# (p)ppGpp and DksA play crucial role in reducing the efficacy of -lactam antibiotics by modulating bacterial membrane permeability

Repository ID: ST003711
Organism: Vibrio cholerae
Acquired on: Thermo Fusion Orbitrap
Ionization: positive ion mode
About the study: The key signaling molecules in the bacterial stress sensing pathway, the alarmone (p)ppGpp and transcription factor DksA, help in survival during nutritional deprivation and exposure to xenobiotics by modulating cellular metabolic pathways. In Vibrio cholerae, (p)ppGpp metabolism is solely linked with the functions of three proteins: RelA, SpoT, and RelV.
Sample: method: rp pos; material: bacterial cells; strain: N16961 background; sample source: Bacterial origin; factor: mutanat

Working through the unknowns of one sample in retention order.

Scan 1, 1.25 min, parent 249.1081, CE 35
strong (>30%): 74.061 [C3H8NO+] 84.045 [C4H6NO+] 102.055 [C4H8NO2+ from *CCC(N)C(=O)O] 120.066 [C4H10NO3+ from *NC(C(=O)O)C(C)O]
medium (5-30%): 56.050 [C3H6N+] 130.050 [C5H8NO3+ from *C(=O)CCC(N)C(=O)O] 140.071 [C7H10NO2+] 185.093 [C8H13N2O3+ (CH2O2 + H2O lost)] 213.088 [C9H13N2O4+ (2 H2O lost)] 231.099 [C9H15N2O5+ (H2O lost)]
Result: [M+H]+ of C9H16N2O6, probably gamma-glutamylthreonine, CC(O)C(NC(=O)CCC(N)C(=O)O)C(=O)O. Class: Carboxylic acids and derivatives.
Ranked candidates for C9H16N2O6 [M+H]+: gamma-glutamylthreonine, CC(O)C(NC(=O)CCC(N)C(=O)O)C(=O)O (0.76); not listed (0.24)

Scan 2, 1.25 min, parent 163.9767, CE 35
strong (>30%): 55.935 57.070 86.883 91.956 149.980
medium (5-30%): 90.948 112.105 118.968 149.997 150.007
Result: Likely inorganic or metal-containing ion.

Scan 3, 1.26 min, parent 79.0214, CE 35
strong (>30%): 63.998 79.022 [C2H7OS+ precursor]
medium (5-30%): 61.011 [C2H5S+ (H2O lost)] 62.019
weak (<5%): 62.990 [CH3OS+ (CH4 lost)]
Result: Best structure, with high confidence: Dimethyl sulfoxide, C[S+](C)[O-] (C2H6OS, [M+H]+).
Ranked candidates for C2H6OS [M+H]+: Dimethyl sulfoxide, C[S+](C)[O-] (0.90); not listed (0.10)

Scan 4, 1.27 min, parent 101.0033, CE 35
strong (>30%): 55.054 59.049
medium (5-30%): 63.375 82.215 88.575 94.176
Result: The ion is C2H6NaOS+. Another ion of the same compound would help confirm this. Some main peaks are unassigned, so the spectrum may be mixed. The spectrum may be mixed.

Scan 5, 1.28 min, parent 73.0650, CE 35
strong (>30%): 55.055 [C4H7+ (H2O lost)] 73.065 [C4H9O+ precursor]
medium (5-30%): 51.775 65.817
Result: Likely formula C4H8O ([M+H]+, ion C4H9O+). A better scan would help confirm this.
Ranked candidates for C4H8O [M+H]+: 2-methylpropanal, CC(C)C=O (0.19); Butanone, CCC(C)=O (0.10); Butanal, CCCC=O (0.07); Cyclobutanol, OC1CCC1 (0.04); Tetrahydrofuran, C1CCOC1 (0.03); not listed (0.57)

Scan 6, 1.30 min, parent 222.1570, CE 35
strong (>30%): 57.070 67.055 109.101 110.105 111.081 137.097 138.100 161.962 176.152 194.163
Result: The ion is C14H21O2+. What was isolated is the M+1 isotope of that ion.

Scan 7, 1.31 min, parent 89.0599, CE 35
strong (>30%): 61.029 [C2H5O2+ (C2H4 lost)]
weak (<5%): 50.933 53.486 67.510 79.330
Result: The ion is C4H9O2+. A better scan would help confirm this.
Ranked candidates for C4H8O2 [M+H]+: Ethyl acetate, CCOC(C)=O (0.27); not listed (0.73)

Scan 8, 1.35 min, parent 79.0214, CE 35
strong (>30%): 63.998 79.022 [C2H7OS+ precursor]
medium (5-30%): 61.011 [C2H5S+ (H2O lost)] 62.019
weak (<5%): 62.990
Result: Best structure, with high confidence: Dimethyl sulfoxide, C[S+](C)[O-] (C2H6OS, [M+H]+).
Ranked candidates for C2H6OS [M+H]+: Dimethyl sulfoxide, C[S+](C)[O-] (0.90); not listed (0.10)

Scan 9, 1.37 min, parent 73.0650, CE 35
strong (>30%): 55.055 [C4H7+ (H2O lost)] 73.065 [C4H9O+ precursor]
medium (5-30%): 58.524 61.790
Result: The ion is C4H9O+. A better scan would help confirm this.
Ranked candidates for C4H8O [M+H]+: 2-methylpropanal, CC(C)C=O (0.13); Butanone, CCC(C)=O (0.07); Butanal, CCCC=O (0.03); not listed (0.77)

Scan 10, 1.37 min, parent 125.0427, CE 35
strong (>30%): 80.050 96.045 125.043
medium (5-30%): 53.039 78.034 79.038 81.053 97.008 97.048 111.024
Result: [M+H]+ of C6H5NO2, probably nicotinic acid, O=C(O)c1cccnc1. Class: Pyridines and derivatives. What was isolated is the M+1 isotope of that ion.

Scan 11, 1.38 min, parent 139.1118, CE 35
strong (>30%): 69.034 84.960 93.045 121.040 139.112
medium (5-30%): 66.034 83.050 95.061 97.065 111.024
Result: Likely formula C9H14O ([M+H]+, ion C9H15O+).

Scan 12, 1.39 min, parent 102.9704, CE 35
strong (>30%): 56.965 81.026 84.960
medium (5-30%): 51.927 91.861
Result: Likely inorganic or metal-containing ion.

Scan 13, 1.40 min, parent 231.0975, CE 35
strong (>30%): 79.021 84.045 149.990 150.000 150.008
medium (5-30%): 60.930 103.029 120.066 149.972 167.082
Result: Best ion formula, uncertain: C9H15N2O5+. Some main peaks are unassigned, so the spectrum may be mixed.

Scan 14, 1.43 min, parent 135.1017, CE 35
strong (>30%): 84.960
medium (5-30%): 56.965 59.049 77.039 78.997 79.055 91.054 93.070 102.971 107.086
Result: Best ion formula, uncertain: C6H15O3+. Some main peaks are unassigned, so the spectrum may be mixed. The spectrum may be mixed.

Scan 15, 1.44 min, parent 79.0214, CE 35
strong (>30%): 63.998 79.022 [C2H7OS+ precursor]
medium (5-30%): 61.011 [C2H5S+ (H2O lost)]
weak (<5%): 62.019
Result: [M+H]+ of C2H6OS, probably Dimethyl sulfoxide, C[S+](C)[O-]. A better scan would help confirm this.
Ranked candidates for C2H6OS [M+H]+: Dimethyl sulfoxide, C[S+](C)[O-] (0.84); not listed (0.16)
